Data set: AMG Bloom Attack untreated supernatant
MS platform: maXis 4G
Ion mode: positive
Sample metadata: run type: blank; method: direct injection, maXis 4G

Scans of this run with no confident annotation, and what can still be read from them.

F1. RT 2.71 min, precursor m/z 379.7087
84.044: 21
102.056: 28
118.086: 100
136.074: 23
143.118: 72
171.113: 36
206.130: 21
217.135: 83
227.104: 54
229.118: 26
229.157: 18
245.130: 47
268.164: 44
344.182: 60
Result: Low-mass fragments fit 143.118 C7H15N2O+, 118.086 C5H12NO2+, 102.056 C4H8NO2+, 84.044 C4H6NO+. Possible markers: 84.044 (glutamate or glutamine fragment).

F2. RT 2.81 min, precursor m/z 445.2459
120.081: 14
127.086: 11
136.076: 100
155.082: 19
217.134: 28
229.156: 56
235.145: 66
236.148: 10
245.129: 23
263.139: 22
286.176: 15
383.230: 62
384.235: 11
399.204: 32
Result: Ranked ion formulas (unconfirmed): C23H33N4O5+ (score 0.14, explains 91%). Precursor loses C2H6O to 399.204. Low-mass fragments fit 120.081 C8H10N+.

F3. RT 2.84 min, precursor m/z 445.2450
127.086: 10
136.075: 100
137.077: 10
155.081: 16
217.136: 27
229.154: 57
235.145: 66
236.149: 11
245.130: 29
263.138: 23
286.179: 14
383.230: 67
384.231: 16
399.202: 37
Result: Precursor loses C2H6O to 399.202.

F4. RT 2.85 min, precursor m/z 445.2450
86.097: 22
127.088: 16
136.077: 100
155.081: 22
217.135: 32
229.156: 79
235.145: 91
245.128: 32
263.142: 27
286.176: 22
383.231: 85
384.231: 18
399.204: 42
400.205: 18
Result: Ranked ion formulas (unconfirmed): C23H33N4O5+ (score 0.12, explains 89%). Precursor loses C2H6O to 399.204. Low-mass fragments fit 136.077 C8H10NO+, 127.088 C6H11N2O+, 86.097 C5H12N+. Possible markers: 136.077 (tyrosine immonium), 86.097 (leucine or isoleucine immonium).

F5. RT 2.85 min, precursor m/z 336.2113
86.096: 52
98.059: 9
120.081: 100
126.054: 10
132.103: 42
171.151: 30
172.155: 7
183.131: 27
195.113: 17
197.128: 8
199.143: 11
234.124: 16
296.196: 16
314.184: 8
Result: Low-mass fragments fit 120.081 C8H10N+, 86.096 C5H12N+. Possible markers: 120.081 (phenylalanine immonium), 86.096 (leucine or isoleucine immonium).

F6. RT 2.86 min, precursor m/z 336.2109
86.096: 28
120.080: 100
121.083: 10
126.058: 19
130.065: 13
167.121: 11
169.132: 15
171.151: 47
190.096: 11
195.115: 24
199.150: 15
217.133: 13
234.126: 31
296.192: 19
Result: Low-mass fragments fit 130.065 C9H8N+, 86.096 C5H12N+. Possible markers: 86.096 (leucine or isoleucine immonium).

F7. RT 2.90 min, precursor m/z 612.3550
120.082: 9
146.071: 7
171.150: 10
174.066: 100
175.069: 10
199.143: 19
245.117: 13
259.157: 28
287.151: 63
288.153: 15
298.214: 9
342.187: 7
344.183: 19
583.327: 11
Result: Low-mass fragments fit 171.150 C9H19N2O+, 120.082 C8H10N+.

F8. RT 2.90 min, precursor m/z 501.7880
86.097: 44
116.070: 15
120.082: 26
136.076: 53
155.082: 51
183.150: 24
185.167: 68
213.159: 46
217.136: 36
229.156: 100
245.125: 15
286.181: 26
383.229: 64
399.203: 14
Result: Low-mass fragments fit 116.070 C5H10NO2+, 86.097 C5H12N+. Possible markers: 86.097 (leucine or isoleucine immonium).

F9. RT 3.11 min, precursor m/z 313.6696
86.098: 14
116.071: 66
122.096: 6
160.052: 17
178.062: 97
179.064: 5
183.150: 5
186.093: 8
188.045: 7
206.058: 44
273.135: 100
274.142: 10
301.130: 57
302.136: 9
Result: Unknown.

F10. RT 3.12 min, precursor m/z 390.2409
117.058: 7
119.074: 8
120.081: 12 = C8H10N+
130.063: 6
131.074: 7
132.081: 33 = C9H10N+
188.143: 95 = C13H18N+
189.150: 7 = C10H21O3+
231.149: 8 = C14H19N2O+ (loss of C7H13NO3)
245.165: 25 = C15H21N2O+ (loss of C6H11NO3)
273.160: 35 = C16H21N2O2+ (loss of C5H11NO2)
277.156: 100 = C15H21N2O3+ (loss of C6H11NO)
278.157: 11
390.239: 64 = C21H32N3O4+ precursor
Result: Ion formula probably C21H32N3O4+.

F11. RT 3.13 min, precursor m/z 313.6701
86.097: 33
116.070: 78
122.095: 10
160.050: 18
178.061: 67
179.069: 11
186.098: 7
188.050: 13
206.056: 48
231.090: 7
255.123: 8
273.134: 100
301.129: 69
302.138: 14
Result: Low-mass fragments fit 86.097 C5H12N+. Possible markers: 86.097 (leucine or isoleucine immonium).

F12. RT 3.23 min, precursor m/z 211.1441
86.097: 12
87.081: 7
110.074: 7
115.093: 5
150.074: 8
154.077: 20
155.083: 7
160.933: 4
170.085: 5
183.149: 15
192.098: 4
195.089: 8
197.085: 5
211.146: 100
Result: Precursor loses CO to 183.149. Low-mass fragments fit 86.097 C5H12N+. Possible markers: 86.097 (leucine or isoleucine immonium).

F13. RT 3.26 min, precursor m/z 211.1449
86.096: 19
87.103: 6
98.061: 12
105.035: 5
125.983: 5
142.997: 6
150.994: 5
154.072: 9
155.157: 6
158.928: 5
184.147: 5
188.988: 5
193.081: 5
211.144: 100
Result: Ion C11H19N2O2+, likely [M+H]+ of C11H18N2O2; structure open.

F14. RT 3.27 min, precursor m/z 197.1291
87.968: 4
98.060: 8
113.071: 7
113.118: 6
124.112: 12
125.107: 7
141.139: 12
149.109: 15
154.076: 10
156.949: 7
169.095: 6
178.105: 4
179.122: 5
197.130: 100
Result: Ion C10H17N2O2+, likely [M+H]+ of C10H16N2O2; structure open.

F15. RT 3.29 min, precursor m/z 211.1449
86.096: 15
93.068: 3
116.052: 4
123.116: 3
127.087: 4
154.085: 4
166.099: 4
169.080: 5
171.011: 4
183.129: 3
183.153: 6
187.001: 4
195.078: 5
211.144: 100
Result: Ion C11H19N2O2+, likely [M+H]+ of C11H18N2O2; structure open.

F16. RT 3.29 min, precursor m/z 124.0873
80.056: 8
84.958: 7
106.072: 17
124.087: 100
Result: Ion C6H10N3+, likely [M+H]+ of C6H9N3; structure open.

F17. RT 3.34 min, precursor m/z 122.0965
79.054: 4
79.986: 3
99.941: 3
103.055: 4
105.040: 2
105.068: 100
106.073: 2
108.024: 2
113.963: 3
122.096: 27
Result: Ion formula C8H12N+; adduct and structure open. A better scan would help confirm this.

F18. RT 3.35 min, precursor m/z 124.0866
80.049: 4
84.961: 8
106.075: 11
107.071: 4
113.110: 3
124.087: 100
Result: Ion formula probably C6H10N3+. A better scan would help confirm this.

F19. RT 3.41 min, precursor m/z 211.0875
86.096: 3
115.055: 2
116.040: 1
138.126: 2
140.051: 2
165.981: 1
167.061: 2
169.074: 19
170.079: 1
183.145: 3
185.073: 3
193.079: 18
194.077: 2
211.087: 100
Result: Ion formula C13H11N2O+; adduct and structure open. A better scan would help confirm this.

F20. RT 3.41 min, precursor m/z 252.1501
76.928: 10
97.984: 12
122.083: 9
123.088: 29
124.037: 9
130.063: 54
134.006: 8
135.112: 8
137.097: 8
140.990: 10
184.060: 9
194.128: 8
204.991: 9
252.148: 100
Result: Low-mass fragments fit 135.112 C5H15N2O2+.

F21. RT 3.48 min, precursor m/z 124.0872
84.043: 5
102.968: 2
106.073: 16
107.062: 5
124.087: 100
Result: Ion C6H10N3+, likely [M+H]+ of C6H9N3; structure open.

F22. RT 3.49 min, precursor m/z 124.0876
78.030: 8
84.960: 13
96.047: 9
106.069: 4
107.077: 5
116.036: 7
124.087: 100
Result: Ion formula C6H10N3+; adduct and structure open. A better scan would help confirm this.

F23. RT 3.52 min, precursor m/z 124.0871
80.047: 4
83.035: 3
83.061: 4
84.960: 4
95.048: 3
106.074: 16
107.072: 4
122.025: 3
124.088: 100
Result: Ion formula probably C6H10N3+.

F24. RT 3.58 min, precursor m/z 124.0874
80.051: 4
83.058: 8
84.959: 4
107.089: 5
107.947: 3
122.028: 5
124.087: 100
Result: Ion formula C6H10N3+; adduct and structure open. A better scan would help confirm this.

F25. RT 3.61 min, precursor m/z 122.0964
77.031: 3
88.020: 3
94.066: 3
97.994: 5
98.986: 3
103.048: 3
105.069: 100 = C8H9+ (loss of NH3)
106.073: 17
122.095: 34
Result: Ion formula C8H12N+; adduct and structure open. A better scan would help confirm this.

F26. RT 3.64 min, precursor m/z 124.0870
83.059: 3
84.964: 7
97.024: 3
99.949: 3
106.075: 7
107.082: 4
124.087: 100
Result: Ion formula probably C6H10N3+. A better scan would help confirm this.

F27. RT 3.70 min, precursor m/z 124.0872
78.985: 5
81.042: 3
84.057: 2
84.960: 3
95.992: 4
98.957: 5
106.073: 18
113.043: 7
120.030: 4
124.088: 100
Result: Ion C6H10N3+, likely [M+H]+ of C6H9N3; structure open.

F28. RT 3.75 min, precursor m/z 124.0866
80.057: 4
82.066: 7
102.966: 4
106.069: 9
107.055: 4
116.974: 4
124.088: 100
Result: Ion formula probably C6H10N3+. A better scan would help confirm this.

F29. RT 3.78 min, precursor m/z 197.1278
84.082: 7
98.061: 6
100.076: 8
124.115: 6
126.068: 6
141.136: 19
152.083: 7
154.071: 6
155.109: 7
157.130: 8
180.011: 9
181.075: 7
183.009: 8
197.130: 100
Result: Ion formula probably C10H17N2O2+. A better scan would help confirm this.
